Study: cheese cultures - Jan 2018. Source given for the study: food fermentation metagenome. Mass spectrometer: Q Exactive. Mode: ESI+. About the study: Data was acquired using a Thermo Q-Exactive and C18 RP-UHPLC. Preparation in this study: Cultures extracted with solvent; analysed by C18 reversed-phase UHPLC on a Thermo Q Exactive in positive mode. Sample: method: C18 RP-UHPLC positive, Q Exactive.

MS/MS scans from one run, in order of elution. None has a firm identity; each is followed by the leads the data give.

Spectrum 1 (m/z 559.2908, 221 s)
peaks = {56.0499: (110, "C3H6N+"), 70.0654: (820, "C4H8N+"), 84.0444: (82, "C4H6NO+"), 86.0965: (999, "C5H12N+"), 90.0549: (92, "C3H8NO2+"), 101.0709: (136, "C4H9N2O+"), 104.0528: (791, "C4H10NS+"), 110.0712: (63, "C5H8N3+"), 129.1021: (45, "C6H13N2O+"), 131.1178: (62, "C6H15N2O+"), 181.0970: (140, "C9H13N2O2+"), 183.1490: (397, "C10H19N2O+"), 200.1028: (526, "C8H14N3O3+"), 201.0867: (433, "C8H13N2O4+"), 201.1055: (299, "C9H17N2OS+"), 211.1440: (150, "C11H19N2O2+"), 218.1135: (293, "C8H16N3O4+"), 225.1232: 40, 229.1004: 209, 242.1497: (135, "C11H20N3O3+"), 294.1805: (60, "C15H24N3O3+"), 324.1734: (75, "C16H26N3O2S+"), 331.1978: (50, "C14H27N4O5+"), 339.2025: (134, "C16H27N4O4+"), 342.1845: (384, "C16H28N3O3S+"), 428.2502: (90, "C19H34N5O6+"), 470.2426: (82, "C21H36N5O5S+ (C3H7NO2 lost)"), 559.2906: (146, "C24H43N6O7S+ (precursor)")}
Result: Tentatively CCC(C)C(NC(=O)C1CCCN1C(=O)C(N)CCSC)C(=O)NC(CCC(N)=O)C(=O)NC(C)C(=O)O or a related isomer (C24H42N6O7S, [M+H]+). Class: Polypeptides.
Structure candidates for C24H42N6O7S [M+H]+, most likely first: CCC(C)C(NC(=O)C1CCCN1C(=O)C(N)CCSC)C(=O)NC(CCC(N)=O)C(=O)NC(C)C(=O)O (0.28); other (0.72)

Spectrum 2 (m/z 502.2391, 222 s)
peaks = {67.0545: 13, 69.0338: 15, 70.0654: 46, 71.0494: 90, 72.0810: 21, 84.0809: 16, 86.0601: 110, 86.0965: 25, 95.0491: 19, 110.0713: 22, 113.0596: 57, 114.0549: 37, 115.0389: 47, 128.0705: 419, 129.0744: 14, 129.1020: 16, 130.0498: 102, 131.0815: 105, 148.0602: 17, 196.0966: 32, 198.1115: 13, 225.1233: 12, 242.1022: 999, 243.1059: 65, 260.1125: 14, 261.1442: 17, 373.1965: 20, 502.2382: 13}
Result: Fragments with one fitting formula: 131.0815 C5H11N2O2+, 130.0498 C5H8NO3+, 128.0705 C6H10NO2+, 113.0596 C6H9O2+, 86.0601 C4H8NO+, 71.0494 C4H7O+. Ranked ion formulas (unconfirmed): C22H36N3O10+ (score 0.49, explains 100%). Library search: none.

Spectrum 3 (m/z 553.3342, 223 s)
peaks = {70.0654: (561, "C4H8N+"), 72.0810: (179, "C4H10N+"), 84.0808: 13, 86.0964: (53, "C5H12N+"), 98.0599: 21, 101.0708: 12, 115.0865: 15, 126.0549: 18, 129.1021: 16, 130.0498: (70, "C5H8NO3+"), 147.0763: (350, "C5H11N2O3+"), 169.1334: 40, 183.1491: (169, "C10H19N2O+"), 197.1283: 30, 211.1439: (216, "C11H19N2O2+"), 212.1470: 14, 226.1184: 13, 227.1025: (77, "C10H15N2O4+"), 244.1290: (999, "C10H18N3O4+"), 245.1322: 53, 292.2015: 14, 310.2120: 30, 343.1979: 31, 553.3339: (51, "C26H45N6O7+ (precursor)")}
Result: Tentatively CC(C)CC(N)C(=O)N1CCCC1C(=O)NC(C(=O)N1CCCC1C(=O)NC(CCC(N)=O)C(=O)O)C(C)C or a related isomer (C26H44N6O7, [M+H]+).
Structure candidates for C26H44N6O7 [M+H]+, most likely first: CC(C)CC(N)C(=O)N1CCCC1C(=O)NC(C(=O)N1CCCC1C(=O)NC(CCC(N)=O)C(=O)O)C(C)C (0.55); other (0.45)

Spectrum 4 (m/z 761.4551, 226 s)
peaks = {70.0654: (999, "C4H8N+"), 72.0811: (72, "C4H10N+"), 84.0445: (353, "C4H6NO+"), 84.0808: (224, "C5H10N+"), 86.0965: (429, "C5H12N+"), 98.0601: (50, "C5H8NO+"), 101.0709: (519, "C4H9N2O+"), 110.0715: (61, "C5H8N3+"), 115.0866: (181, "C5H11N2O+"), 120.0809: 38, 126.0547: (46, "C6H8NO2+"), 129.1022: (291, "C6H13N2O+"), 130.0863: (185, "C6H12NO2+"), 136.0756: (139, "C8H10NO+"), 147.1127: (186, "C6H15N2O2+"), 183.1491: (159, "C10H19N2O+"), 198.1236: (136, "C9H16N3O2+"), 211.1434: (77, "C11H19N2O2+"), 226.1187: (510, "C10H16N3O3+"), 246.1234: (45, "C13H16N3O2+"), 247.1073: (57, "C13H15N2O3+"), 249.1596: (87, "C14H21N2O2+"), 260.1968: (63, "C12H26N3O3+"), 264.1344: (43, "C13H18N3O3+"), 321.1918: 58, 339.2017: 59, 389.1819: 119, 502.2650: (42, "C25H36N5O6+")}
Result: Tentatively CC(C)CC(N)C(=O)N1CCCC1C(=O)NC(CCC(N)=O)C(=O)NC(Cc1ccc(O)cc1)C(=O)NC(CC(C)C)C(=O)NC(CCCCN)C(=O)O or a related isomer (C37H60N8O9, [M+H]+). Class: Polypeptides.
Structure candidates for C37H60N8O9 [M+H]+, most likely first: CC(C)CC(N)C(=O)N1CCCC1C(=O)NC(CCC(N)=O)C(=O)NC(Cc1ccc(O)cc1)C(=O)NC(CC(C)C)C(=O)NC(CCCCN)C(=O)O (0.11); other (0.89)

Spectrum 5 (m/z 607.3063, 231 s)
peaks = {56.0499: (74, "C3H6N+"), 69.0702: (70, "C5H9+"), 70.0654: (999, "C4H8N+"), 71.0687: 89, 72.0811: (276, "C4H10N+"), 74.0602: (111, "C3H8NO+"), 84.0445: (617, "C4H6NO+"), 84.0809: (424, "C5H10N+"), 86.0966: (590, "C5H12N+"), 101.0707: (172, "C4H9N2O+"), 102.0550: (103, "C4H8NO2+"), 110.0712: (235, "C5H8N3+"), 120.0807: (126, "C8H10N+"), 123.0529: (128, "C4H8N2NaO+"), 129.0656: (65, "C5H9N2O2+"), 129.1020: (296, "C6H13N2O+"), 130.0498: (91, "C5H8NO3+"), 183.1494: (101, "C10H19N2O+"), 237.1210: (287, "C10H18N2NaO3+"), 263.0643: 69, 280.0904: (188, "C10H15N3NaO5+"), 298.1010: (93, "C10H17N3NaO6+"), 350.2058: (281, "C16H29N3NaO4+"), 395.1535: 221, 448.2162: (74, "C19H31N5NaO6+"), 476.2121: (70, "C20H31N5NaO7+"), 494.2220: (230, "C20H33N5NaO8+"), 607.3059: (631, "C26H44N6NaO9+ (precursor)")}
Result: Ion C26H44N6NaO9+, likely [M+Na]+ of C26H44N6O9; structure open. This ion alone may not settle the call.

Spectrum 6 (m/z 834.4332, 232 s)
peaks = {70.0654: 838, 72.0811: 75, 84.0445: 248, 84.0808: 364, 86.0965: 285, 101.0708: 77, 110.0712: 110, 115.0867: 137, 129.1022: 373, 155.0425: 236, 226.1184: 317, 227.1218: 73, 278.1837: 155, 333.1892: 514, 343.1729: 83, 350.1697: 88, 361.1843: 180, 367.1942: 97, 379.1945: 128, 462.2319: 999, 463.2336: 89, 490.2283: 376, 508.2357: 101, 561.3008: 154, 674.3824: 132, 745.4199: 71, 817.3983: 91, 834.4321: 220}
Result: Fragments with one fitting formula: 129.1022 C6H13N2O+, 115.0867 C5H11N2O+, 110.0712 C5H8N3+, 101.0708 C4H9N2O+, 86.0965 C5H12N+, 84.0808 C5H10N+, 84.0445 C4H6NO+, 72.0811 C4H10N+, 70.0654 C4H8N+. Possible markers: 86.0965 (leucine or isoleucine immonium), 84.0808 (lysine or pipecolate immonium), 84.0445 (glutamate or glutamine fragment). No formula scored well. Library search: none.

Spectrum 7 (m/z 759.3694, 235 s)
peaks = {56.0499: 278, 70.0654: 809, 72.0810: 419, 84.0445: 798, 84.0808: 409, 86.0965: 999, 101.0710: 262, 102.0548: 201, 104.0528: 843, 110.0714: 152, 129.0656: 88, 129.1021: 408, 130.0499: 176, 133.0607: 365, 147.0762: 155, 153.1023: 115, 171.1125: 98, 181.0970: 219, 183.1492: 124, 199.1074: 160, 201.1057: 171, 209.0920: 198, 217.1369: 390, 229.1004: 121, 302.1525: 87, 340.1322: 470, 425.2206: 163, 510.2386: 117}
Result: Fragments with one fitting formula: 171.1125 C8H15N2O2+, 153.1023 C8H13N2O+, 147.0762 C5H11N2O3+, 130.0499 C5H8NO3+, 129.1021 C6H13N2O+, 129.0656 C5H9N2O2+, 110.0714 C5H8N3+, 102.0548 C4H8NO2+, 101.0710 C4H9N2O+, 86.0965 C5H12N+, 84.0808 C5H10N+, 84.0445 C4H6NO+, 72.0810 C4H10N+, 70.0654 C4H8N+, 56.0499 C3H6N+. Possible markers: 110.0714 (histidine immonium), 86.0965 (leucine or isoleucine immonium), 84.0808 (lysine or pipecolate immonium). No formula scored well. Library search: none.

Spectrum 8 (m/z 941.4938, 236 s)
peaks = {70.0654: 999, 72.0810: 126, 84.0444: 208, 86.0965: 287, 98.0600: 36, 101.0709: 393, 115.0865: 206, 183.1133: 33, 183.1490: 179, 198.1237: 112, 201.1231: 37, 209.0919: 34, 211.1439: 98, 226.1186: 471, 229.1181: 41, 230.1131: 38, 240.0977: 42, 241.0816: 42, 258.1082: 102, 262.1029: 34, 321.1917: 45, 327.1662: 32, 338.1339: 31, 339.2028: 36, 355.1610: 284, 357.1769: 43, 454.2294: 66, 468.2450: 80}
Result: Fragments with one fitting formula: 115.0865 C5H11N2O+, 101.0709 C4H9N2O+, 86.0965 C5H12N+, 84.0444 C4H6NO+, 72.0810 C4H10N+, 70.0654 C4H8N+. Possible markers: 86.0965 (leucine or isoleucine immonium), 84.0444 (glutamate or glutamine fragment), 70.0654 (proline immonium). No formula scored well. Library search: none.
